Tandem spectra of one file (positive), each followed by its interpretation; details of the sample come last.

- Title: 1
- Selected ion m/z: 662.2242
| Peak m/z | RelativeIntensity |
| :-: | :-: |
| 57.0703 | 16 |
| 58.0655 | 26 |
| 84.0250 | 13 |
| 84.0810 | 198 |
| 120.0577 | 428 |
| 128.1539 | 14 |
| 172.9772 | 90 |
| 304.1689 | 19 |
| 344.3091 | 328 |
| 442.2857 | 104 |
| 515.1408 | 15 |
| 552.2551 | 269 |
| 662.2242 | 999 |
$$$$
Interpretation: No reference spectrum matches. No confident formula. Low-mass fragments fit 84.0810 C5H10N+, 58.0655 C3H8N+. It comes off at 1.7 min. Energy setting: 30.

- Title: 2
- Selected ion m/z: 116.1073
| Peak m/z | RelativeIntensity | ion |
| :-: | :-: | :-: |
| 72.0810 | 999 | C4H10N+ |
| 74.0964 | 283 | C4H12N+ |
$$$$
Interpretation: The ion is C6H14NO+. It comes off at 6.7 min. Energy setting: 30.

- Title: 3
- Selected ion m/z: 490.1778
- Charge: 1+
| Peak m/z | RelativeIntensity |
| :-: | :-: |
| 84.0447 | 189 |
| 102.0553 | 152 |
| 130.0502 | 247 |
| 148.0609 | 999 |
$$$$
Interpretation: Likely magnesium adduct ion: MgC17H30N4O11+. It comes off at 9.0 min. Energy setting: 30.

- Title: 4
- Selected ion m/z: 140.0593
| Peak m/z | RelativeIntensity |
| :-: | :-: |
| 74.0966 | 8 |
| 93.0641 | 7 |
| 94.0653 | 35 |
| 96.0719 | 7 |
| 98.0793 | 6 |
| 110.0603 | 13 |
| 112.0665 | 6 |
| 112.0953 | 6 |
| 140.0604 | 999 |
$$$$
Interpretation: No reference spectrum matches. No confident formula. Low-mass fragments fit 110.0603 C6H8NO+, 94.0653 C6H8N+. It comes off at 7.6 min. Energy setting: 30.

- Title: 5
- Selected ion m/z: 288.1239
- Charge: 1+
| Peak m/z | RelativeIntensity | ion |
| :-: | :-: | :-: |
| 54.0076 | 6 |  |
| 87.8634 | 7 |  |
| 198.0428 | 13 |  |
| 258.0767 | 35 | C14H12NO4+ |
| 273.1003 | 179 | C15H15NO4+• |
| 288.1237 | 999 | C16H18NO4+ precursor |
$$$$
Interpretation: Ion formula probably C16H18NO4+. It comes off at 5.7 min. Energy setting: 30.

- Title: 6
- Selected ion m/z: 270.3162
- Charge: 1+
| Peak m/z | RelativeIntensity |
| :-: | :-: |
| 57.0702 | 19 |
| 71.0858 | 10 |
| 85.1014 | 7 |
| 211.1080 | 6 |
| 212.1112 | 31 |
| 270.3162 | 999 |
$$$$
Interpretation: The ion is C18H40N+. It comes off at 1.9 min. Energy setting: 30.

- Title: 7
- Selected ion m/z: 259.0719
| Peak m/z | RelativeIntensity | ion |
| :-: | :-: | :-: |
| 103.0265 | 22 |  |
| 179.0707 | 136 |  |
| 187.0502 | 23 | C10H7N2O2+ |
| 189.0656 | 107 | C10H9N2O2+ |
| 212.0936 | 23 |  |
| 213.0673 | 35 | C12H9N2O2+ |
| 215.0452 | 154 | C11H7N2O3+ |
| 216.0534 | 42 | C11H8N2O3+• |
| 217.0615 | 141 | C11H9N2O3+ |
| 241.0602 | 49 |  |
| 259.0722 | 999 | C13H11N2O4+ precursor |
$$$$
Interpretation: Likely formula C13H10N2O4 ([M+H]+, ion C13H11N2O4+). The spectrum may be mixed. It comes off at 1.4 min. Energy setting: 30.

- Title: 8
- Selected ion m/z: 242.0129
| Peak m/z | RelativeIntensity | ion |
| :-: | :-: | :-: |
| 161.0476 | 111 | C9H7NO2+• |
| 162.0554 | 999 | C9H8NO2+ |
| 242.0125 | 325 | C9H8NO5S+ precursor |
$$$$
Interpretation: Likely formula C9H7NO5S ([M+H]+, ion C9H8NO5S+). This scan alone may not settle the call. It comes off at 1.4 min. Energy setting: 30.
Possible structures for C9H7NO5S [M+H]+ (probability): (8-hydroxyquinolin-5-yl) hydrogen sulfate, O=S(=O)(O)Oc1ccc(O)c2ncccc12 (11%); something else (89%)

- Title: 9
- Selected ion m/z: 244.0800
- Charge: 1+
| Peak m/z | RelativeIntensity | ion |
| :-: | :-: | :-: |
| 61.0178 | 8 |  |
| 61.0210 | 9 |  |
| 62.9820 | 10 |  |
| 73.0024 | 8 |  |
| 201.9774 | 15 |  |
| 203.0543 | 16 |  |
| 226.0688 | 72 | C8H13NNaO5+ |
| 244.0798 | 999 | C8H15NNaO6+ precursor |
$$$$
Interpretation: Ion formula probably C8H15NNaO6+. It comes off at 7.6 min. Energy setting: 30.

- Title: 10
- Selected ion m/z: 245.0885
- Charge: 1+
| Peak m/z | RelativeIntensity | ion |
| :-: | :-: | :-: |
| 104.9157 | 96 |  |
| 170.0562 | 999 | C6H8N3O3+ |
| 188.0672 | 504 | C6H10N3O4+ |
| 227.1838 | 139 |  |
$$$$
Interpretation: Ion formula probably C8H13N4O5+. It comes off at 1.6 min. Energy setting: 30.

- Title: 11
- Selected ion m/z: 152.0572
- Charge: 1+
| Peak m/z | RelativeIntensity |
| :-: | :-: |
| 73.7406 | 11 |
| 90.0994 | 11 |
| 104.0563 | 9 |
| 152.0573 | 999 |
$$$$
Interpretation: The ion is C5H6N5O+. This scan alone may not settle the call. It comes off at 7.4 min. Energy setting: 30.

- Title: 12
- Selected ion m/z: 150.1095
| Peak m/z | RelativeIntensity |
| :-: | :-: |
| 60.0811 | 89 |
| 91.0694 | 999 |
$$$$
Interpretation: Ion formula probably C10H14N+. The selected precursor is its M+2 isotope peak. The spectrum may be mixed. It comes off at 3.3 min. Energy setting: 30.

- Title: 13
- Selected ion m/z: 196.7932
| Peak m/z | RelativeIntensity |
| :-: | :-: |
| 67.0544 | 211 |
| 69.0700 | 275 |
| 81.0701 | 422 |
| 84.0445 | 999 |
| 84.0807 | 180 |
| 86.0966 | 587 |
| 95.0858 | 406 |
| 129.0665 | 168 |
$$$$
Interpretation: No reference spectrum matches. No confident formula. The spectrum may be mixed. It comes off at 5.4 min. Energy setting: 30.

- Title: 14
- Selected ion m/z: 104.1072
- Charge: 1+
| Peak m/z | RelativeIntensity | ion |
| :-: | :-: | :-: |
| 58.0655 | 24 | C3H8N+ |
| 60.0811 | 260 | C3H10N+ |
| 104.1072 | 999 | C5H14NO+ precursor |
$$$$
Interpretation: The ion is C5H14NO+. Likely class: Organonitrogen compounds. Possibly formed in the source. It comes off at 5.4 min. Energy setting: 30.

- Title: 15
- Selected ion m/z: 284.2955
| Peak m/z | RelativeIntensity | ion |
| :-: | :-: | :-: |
| 57.0702 | 12 | C4H9+ |
| 71.0707 | 10 |  |
| 71.0752 | 7 |  |
| 88.0759 | 39 | C4H10NO+ |
| 284.2955 | 999 | C18H38NO+ precursor |
$$$$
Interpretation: Likely formula C18H37NO ([M+H]+, ion C18H38NO+). It comes off at 1.9 min. Energy setting: 30.
Possible structures for C18H37NO [M+H]+ (probability): 4-tetradecylmorpholine, CCCCCCCCCCCCCCN1CCOCC1 (43%); something else (57%)

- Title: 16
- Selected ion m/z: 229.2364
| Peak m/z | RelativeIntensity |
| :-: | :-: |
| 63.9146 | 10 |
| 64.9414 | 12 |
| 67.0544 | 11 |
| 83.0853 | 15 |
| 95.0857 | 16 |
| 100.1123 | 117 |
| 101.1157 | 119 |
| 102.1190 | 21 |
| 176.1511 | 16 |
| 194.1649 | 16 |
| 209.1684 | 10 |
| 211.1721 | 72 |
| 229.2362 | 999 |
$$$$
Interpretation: Ion formula probably C14H30NO+. The selected precursor is its M+1 isotope peak. It comes off at 2.1 min. Energy setting: 30.

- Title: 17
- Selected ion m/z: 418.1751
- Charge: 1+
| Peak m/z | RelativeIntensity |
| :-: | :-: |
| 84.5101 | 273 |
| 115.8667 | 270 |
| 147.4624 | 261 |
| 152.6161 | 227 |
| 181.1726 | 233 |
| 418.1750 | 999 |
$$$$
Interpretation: The ion is C19H29KN3O5+. This ion alone may not settle the call. Some main peaks are unassigned, so the spectrum may be mixed. It comes off at 7.0 min. Energy setting: 30.

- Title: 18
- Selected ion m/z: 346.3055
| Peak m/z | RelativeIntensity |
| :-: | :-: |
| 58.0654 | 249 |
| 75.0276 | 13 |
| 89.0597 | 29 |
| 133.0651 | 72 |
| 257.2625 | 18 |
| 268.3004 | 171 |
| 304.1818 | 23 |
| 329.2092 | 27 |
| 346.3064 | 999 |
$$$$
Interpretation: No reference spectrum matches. No confident formula. Low-mass fragments fit 89.0597 C4H9O2+, 58.0654 C3H8N+. It comes off at 1.8 min. Energy setting: 30.

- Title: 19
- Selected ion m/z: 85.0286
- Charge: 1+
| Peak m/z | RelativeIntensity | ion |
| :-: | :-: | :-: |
| 55.0183 | 75 | C3H3O+ |
| 57.0339 | 303 | C3H5O+ |
| 85.0286 | 999 | C4H5O2+ precursor |
$$$$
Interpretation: Likely formula C4H4O2 ([M+H]+, ion C4H5O2+). It comes off at 9.1 min. Energy setting: 30.
Possible structures for C4H6O3 [M+H-H2O]+ (probability): T-HCA, O=C(O)C=CCO (11%); something else (89%)

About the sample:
Mass spectrometer: Thermo Q Exactive Plus Orbitrap
This injection: run type: pooled QC; method: HILIC, positive mode; material: Jejunum
Title: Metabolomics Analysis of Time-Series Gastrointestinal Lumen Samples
